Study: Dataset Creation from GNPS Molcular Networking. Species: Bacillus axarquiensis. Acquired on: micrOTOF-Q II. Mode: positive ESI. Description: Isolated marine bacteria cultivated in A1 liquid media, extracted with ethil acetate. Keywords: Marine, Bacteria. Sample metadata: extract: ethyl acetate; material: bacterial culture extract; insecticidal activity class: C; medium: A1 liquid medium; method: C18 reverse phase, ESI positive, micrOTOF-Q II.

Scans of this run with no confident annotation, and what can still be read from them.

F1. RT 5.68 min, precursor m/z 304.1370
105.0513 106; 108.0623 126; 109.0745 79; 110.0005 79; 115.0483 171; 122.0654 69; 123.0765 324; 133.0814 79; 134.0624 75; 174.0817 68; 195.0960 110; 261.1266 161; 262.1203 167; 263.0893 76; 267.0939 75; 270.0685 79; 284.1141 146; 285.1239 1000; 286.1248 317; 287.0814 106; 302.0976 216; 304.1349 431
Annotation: Low-mass fragments fit 115.0483 C4H7N2O2+.

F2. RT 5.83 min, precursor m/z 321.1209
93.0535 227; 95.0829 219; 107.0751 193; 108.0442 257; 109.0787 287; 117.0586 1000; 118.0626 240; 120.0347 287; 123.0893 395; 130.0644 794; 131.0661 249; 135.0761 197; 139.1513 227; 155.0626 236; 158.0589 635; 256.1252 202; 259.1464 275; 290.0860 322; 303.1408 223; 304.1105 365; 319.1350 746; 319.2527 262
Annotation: Low-mass fragments fit 93.0535 C3H9O3+.

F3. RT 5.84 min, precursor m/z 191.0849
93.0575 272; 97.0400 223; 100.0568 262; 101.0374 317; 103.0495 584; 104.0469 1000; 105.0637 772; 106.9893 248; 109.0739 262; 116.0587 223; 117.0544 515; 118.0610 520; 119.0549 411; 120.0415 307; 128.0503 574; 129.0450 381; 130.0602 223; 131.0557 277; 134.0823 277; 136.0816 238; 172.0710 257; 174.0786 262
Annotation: Unknown.
